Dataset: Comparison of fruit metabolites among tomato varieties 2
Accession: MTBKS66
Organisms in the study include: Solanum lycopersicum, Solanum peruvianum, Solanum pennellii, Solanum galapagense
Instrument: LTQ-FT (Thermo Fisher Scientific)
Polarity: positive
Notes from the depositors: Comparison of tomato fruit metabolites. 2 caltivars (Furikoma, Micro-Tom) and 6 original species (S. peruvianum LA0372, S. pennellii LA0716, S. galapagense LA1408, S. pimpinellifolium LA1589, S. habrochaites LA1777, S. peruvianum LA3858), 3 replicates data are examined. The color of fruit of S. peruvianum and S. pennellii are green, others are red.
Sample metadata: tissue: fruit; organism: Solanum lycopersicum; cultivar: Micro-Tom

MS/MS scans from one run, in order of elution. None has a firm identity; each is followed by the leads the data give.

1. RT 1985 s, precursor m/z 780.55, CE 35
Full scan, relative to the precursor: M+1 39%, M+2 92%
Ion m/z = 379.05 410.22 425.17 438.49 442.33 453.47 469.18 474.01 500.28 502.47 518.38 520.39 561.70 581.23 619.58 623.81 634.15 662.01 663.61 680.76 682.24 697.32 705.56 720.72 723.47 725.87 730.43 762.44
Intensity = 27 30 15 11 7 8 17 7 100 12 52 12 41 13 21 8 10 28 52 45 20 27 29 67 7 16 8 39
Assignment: Best ion formula, uncertain: C44H79NO8P+.

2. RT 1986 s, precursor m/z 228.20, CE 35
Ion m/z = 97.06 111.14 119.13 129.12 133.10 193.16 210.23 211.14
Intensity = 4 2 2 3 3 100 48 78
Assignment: Ion formula C13H26NO2+; adduct and structure open. A better scan would help confirm this.

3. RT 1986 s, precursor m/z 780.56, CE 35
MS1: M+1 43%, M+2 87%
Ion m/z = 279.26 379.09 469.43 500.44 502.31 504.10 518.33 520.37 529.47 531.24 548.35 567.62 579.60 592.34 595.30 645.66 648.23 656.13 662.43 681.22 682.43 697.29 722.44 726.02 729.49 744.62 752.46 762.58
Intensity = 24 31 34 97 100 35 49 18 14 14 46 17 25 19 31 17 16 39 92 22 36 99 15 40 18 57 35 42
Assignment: Best ion formula, uncertain: C42H80NNaO8P+. Another ion of the same compound would help confirm this.

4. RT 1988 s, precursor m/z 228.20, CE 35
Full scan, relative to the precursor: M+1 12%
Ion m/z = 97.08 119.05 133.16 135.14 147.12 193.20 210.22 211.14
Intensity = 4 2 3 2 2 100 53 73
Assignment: Best ion formula, uncertain: C13H26NO2+. A better scan would help confirm this.

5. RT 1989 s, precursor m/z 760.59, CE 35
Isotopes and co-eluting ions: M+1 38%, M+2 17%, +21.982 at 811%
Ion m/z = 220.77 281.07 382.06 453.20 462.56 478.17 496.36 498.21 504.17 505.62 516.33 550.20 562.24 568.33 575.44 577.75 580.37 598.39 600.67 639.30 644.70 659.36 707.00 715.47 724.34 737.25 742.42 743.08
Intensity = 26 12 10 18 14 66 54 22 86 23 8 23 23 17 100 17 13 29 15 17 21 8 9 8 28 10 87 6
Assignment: Best ion formula, uncertain: C42H83NO8P+. A better scan would help confirm this.

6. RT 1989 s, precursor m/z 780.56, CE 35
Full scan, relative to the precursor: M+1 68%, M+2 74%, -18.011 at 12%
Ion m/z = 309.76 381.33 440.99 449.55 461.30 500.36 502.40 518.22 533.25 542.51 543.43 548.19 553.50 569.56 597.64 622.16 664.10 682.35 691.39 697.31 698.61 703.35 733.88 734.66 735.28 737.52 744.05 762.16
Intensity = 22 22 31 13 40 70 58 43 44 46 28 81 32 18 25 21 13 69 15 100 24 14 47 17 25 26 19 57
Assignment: Best ion formula, uncertain: C42H80NNaO8P+. Another ion of the same compound would help confirm this.

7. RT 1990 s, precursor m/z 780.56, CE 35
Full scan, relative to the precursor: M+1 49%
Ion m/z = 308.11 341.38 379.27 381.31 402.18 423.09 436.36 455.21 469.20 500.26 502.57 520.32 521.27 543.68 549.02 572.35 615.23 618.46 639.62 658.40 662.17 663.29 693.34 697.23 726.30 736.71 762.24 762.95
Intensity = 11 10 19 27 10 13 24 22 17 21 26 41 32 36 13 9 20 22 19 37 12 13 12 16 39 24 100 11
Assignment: Best ion formula, uncertain: C42H80NNaO8P+. Another ion of the same compound would help confirm this.

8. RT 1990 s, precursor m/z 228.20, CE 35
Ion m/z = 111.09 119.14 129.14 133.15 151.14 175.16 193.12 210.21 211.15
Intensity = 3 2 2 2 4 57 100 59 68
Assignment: Best ion formula, uncertain: C13H26NO2+. A better scan would help confirm this.

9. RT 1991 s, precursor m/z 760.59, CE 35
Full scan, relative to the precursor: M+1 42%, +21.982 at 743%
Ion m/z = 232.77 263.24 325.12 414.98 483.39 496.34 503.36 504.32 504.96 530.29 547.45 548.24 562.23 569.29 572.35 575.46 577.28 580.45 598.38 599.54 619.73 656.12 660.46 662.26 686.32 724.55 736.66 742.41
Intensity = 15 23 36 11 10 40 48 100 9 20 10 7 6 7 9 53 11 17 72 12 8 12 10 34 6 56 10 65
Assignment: Best ion formula, uncertain: C42H83NO8P+.

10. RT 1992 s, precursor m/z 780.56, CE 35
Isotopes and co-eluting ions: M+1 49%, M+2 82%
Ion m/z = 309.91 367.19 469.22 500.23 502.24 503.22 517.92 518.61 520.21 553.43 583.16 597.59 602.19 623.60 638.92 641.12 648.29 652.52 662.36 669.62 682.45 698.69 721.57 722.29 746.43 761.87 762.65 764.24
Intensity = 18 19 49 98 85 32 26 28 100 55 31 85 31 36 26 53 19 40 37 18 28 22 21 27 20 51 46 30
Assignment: Best ion formula, uncertain: C42H80NNaO8P+. Another ion of the same compound would help confirm this.

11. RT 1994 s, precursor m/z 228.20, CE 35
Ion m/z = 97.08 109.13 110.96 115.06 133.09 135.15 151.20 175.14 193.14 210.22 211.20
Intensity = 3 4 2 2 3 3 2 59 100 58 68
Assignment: Ion formula C13H26NO2+; adduct and structure open. A better scan would help confirm this.

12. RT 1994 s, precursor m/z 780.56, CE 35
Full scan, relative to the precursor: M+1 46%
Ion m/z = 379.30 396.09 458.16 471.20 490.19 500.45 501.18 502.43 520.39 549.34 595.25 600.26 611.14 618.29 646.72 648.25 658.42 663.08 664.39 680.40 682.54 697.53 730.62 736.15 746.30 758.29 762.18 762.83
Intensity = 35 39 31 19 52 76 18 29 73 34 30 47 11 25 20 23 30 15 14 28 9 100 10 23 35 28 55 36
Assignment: Best ion formula, uncertain: C44H79NO8P+.

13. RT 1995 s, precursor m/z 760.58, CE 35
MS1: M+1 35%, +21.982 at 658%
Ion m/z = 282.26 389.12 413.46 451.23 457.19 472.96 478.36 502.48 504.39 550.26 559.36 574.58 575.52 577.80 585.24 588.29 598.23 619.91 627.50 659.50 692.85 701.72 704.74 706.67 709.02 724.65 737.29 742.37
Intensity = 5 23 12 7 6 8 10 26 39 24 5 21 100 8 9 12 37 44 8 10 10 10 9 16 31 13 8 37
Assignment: Tentatively the lipid PC 34:1 (C42H82NO8P, [M+H]+).

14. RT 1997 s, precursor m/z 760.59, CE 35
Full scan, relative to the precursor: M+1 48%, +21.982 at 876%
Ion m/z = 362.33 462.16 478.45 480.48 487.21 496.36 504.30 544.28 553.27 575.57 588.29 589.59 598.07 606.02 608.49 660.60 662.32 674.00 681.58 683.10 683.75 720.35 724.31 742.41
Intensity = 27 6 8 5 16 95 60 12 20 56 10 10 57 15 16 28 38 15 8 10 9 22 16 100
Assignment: Best ion formula, uncertain: C42H83NO8P+. A better scan would help confirm this.

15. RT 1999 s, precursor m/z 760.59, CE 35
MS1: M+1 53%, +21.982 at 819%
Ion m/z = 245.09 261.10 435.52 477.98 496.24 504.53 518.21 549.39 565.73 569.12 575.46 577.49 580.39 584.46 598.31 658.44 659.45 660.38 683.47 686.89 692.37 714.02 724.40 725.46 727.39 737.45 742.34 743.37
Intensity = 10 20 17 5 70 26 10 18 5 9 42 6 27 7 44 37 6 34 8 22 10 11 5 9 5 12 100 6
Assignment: Best ion formula, uncertain: C42H83NO8P+. A better scan would help confirm this.

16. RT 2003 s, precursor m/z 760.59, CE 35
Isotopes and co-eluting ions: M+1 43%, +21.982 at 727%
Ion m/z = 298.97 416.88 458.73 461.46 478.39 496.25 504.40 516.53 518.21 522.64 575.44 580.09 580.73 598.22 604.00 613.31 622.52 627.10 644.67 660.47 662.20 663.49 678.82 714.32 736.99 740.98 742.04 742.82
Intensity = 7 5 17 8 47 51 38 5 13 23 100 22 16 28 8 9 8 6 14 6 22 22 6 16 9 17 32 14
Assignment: Best ion formula, uncertain: C42H83NO8P+. A better scan would help confirm this.

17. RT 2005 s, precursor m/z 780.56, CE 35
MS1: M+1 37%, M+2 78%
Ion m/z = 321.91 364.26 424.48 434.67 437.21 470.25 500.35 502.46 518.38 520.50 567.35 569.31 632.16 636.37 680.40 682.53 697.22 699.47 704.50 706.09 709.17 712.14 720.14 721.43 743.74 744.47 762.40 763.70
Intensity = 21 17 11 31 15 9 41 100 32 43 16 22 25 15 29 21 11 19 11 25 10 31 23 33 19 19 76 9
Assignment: Best ion formula, uncertain: C42H80NNaO8P+. Another ion of the same compound would help confirm this.

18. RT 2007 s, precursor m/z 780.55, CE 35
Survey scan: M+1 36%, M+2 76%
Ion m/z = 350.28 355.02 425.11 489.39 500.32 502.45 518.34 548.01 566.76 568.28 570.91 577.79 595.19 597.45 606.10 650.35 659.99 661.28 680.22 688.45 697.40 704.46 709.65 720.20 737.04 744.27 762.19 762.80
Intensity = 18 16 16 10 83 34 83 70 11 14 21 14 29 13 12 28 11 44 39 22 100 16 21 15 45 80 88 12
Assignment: Best ion formula, uncertain: C42H80NNaO8P+. Another ion of the same compound would help confirm this.

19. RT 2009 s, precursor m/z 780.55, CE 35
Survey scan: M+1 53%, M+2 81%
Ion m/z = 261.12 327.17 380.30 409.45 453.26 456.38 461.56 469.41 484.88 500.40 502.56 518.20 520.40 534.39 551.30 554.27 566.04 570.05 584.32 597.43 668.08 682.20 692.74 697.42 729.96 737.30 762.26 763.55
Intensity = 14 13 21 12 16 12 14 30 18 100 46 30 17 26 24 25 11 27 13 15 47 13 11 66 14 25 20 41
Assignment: Best ion formula, uncertain: C42H80NNaO8P+. Another ion of the same compound would help confirm this.
